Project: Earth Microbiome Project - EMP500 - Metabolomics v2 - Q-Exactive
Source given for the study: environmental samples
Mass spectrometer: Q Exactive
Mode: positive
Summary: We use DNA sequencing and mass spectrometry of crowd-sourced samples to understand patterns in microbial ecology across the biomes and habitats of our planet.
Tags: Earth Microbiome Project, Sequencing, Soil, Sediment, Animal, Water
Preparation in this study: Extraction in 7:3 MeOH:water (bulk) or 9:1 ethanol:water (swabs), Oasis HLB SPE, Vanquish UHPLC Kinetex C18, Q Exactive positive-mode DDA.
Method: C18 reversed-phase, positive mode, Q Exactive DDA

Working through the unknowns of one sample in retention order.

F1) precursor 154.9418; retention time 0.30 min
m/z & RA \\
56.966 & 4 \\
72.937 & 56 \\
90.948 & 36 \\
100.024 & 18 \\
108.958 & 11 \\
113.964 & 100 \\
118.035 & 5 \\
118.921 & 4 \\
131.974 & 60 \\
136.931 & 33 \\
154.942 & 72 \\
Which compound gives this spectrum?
Reads as inorganic or metal-containing ion.

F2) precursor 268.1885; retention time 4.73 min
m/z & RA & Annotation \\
217.154 & 6 &  \\
250.123 & 8 &  \\
250.178 & 100 & C13H25NNaO2+ loss of H2O \\
268.188 & 96 & precursor \\
Annotation?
Tentative composition C13H27NNaO3+.

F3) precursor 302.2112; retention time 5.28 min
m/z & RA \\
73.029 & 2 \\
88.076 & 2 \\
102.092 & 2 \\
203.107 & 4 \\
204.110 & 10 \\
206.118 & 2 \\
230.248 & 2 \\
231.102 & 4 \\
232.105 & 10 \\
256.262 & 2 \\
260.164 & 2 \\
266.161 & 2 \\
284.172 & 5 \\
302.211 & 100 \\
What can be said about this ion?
Losses from the precursor: C3H6 to 260.164. By mass alone: 102.092 C5H12NO+, 88.076 C4H10NO+, 73.029 C3H5O2+. No confident formula. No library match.

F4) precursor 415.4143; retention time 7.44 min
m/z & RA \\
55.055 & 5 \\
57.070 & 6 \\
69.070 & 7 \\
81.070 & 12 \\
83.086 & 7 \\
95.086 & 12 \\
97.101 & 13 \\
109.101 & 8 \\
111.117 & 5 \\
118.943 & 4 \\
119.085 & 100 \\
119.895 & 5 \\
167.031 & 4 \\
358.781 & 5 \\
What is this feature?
Formula candidates: C26H55O3+, score 0.88. Top candidate: [M+H]+ of C26H54O3. Assuming C26H55O3+: main product ions: 111.117 C8H15+, 109.101 C8H13+, 97.101 C7H13+, 95.086 C7H11+, 83.086 C6H11+, 81.070 C6H9+, 69.070 C5H9+, 57.070 C4H9+, 55.055 C4H7+. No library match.

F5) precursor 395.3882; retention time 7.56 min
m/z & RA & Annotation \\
57.070 & 20 & C4H9+ \\
67.055 & 38 & C5H7+ \\
69.070 & 31 & C5H9+ \\
71.086 & 22 & C5H11+ \\
73.029 & 48 & C3H5O2+ \\
81.070 & 50 & C6H9+ \\
83.086 & 33 & C6H11+ \\
93.070 & 29 & C7H9+ \\
95.086 & 100 & C7H11+ \\
97.101 & 31 & C7H13+ \\
107.086 & 19 & C8H11+ \\
109.101 & 46 & C8H13+ \\
121.101 & 24 & C9H13+ \\
135.116 & 22 & C10H15+ \\
Identity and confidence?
Tentatively the lipid FA 26:1 (C26H50O2, [M+H]+).
